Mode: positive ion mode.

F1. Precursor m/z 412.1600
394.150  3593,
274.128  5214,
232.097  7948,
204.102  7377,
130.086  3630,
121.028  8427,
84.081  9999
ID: Formula candidates: C19H26NO9+, score 0.82. Neutral losses: H2O to 394.150, C6H12O6 to 232.097. Fragments with one fitting formula: 130.086 C6H12NO2+, 84.081 C5H10N+. Possible markers: 84.081 (lysine or pipecolate immonium). Retention time: 126 s.

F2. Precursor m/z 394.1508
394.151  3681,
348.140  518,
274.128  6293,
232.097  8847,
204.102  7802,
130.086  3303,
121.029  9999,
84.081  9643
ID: Formula candidates: C19H24NO8+, score 0.82. Neutral losses: C6H10O5 to 232.097. Fragments with one fitting formula: 130.086 C6H12NO2+, 84.081 C5H10N+. Possible markers: 84.081 (lysine or pipecolate immonium). Retention time: 126 s.

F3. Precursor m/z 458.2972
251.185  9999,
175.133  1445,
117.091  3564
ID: Formula candidates: C20H44NO10+, score 0.39. Fragments with one fitting formula: 117.091 C6H13O2+. Retention time: 129 s.

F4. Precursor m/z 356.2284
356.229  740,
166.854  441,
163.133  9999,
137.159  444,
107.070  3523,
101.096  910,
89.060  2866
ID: Ion formula probably C15H34NO8+. Retention time: 132 s.

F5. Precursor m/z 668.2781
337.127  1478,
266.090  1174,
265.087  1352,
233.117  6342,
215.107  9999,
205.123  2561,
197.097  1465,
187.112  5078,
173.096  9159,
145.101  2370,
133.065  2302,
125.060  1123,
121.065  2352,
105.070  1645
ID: Fragments with one fitting formula: 145.101 C11H13+, 121.065 C8H9O+, 105.070 C8H9+. Retention time: 167 s.

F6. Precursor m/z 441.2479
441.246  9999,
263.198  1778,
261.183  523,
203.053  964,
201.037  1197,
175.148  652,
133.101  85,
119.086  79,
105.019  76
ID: Likely formula C21H38O8 ([M+Na]+, ion C21H38NaO8+). This scan alone may not settle the call. Retention time: 168 s.

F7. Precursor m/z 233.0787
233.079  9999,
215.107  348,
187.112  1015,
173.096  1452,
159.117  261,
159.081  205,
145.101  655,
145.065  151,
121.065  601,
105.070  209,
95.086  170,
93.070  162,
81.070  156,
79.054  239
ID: Ion formula probably C11H14NaO4+. This scan alone may not settle the call. Retention time: 174 s.

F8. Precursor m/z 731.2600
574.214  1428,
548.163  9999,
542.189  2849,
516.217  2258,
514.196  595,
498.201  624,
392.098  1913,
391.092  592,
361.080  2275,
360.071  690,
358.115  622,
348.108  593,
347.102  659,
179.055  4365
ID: Not annotated. Retention time: 178 s.

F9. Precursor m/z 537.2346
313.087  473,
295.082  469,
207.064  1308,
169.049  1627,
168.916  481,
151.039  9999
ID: Likely formula C27H36O11 ([M+H]+, ion C27H37O11+). Likely class: Tannins. Retention time: 180 s.

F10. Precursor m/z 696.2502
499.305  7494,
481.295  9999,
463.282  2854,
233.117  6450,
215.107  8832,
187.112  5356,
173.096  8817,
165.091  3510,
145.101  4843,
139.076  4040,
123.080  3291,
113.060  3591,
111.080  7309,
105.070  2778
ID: Fragments with one fitting formula: 145.101 C11H13+, 113.060 C6H9O2+, 111.080 C7H11O+. Retention time: 191 s.

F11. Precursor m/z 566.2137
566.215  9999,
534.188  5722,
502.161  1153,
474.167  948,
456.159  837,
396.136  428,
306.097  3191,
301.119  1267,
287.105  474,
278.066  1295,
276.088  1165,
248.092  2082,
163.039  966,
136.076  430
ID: Formula candidates: C29H32N3O9+, score 0.19. Neutral losses: CH4O to 534.188. Fragments with one fitting formula: 136.076 C8H10NO+. Retention time: 204 s.

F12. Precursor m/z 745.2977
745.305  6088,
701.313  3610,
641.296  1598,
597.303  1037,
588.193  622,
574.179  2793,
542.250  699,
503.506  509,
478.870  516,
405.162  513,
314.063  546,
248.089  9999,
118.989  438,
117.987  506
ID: Formula candidates: C36H51NaO13P+, score 0.17. Retention time: 213 s.

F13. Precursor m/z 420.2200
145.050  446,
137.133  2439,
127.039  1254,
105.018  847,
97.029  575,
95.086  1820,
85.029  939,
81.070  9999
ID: Formula candidates: C23H34NO4S+, score 0.19. Fragments with one fitting formula: 137.133 C10H17+, 95.086 C7H11+, 81.070 C6H9+. Retention time: 221 s.

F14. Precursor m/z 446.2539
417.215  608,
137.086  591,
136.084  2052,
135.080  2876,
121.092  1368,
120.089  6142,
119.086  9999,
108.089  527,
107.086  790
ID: Likely formula C25H32O6 ([M+NH4]+, ion C25H36NO6+). This scan alone may not settle the call. Retention time: 288 s.
Possible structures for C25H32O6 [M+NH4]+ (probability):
  11% Cc1ccc(C2OC(C(O)CO)C3OC(c4ccc(C)c(C)c4)OC(C)C3O2)cc1C
  7% Cc1ccc(C2OC3COC(c4ccc(C(C)C)cc4)OC3C(C(O)CO)O2)cc1C
  4% Cc1ccc(C2OCC3OC(c4ccc(C(C)C)cc4)OC(C(O)CO)C3O2)cc1C
  78% something else

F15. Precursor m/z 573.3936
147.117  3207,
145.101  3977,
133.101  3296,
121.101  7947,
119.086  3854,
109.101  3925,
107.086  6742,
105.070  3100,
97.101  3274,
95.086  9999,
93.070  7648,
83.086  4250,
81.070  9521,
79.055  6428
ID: Formula candidates: C38H53O4+, score 0.56; C31H58O7P+, score 0.20; C30H57N2O6S+, score 0.15. Fragments with one fitting formula: 121.101 C9H13+, 95.086 C7H11+, 81.070 C6H9+. Retention time: 299 s.

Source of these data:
Organism or sample type: Cucumis melo (melon)
Acquired on: Q Exactive
Material: leaves
Treatment: Pseudomonas chlororaphis 1606 alone
Time: 5 days
Study: bacterized leaves
Tags: Leaves changes after bacterization
MassIVE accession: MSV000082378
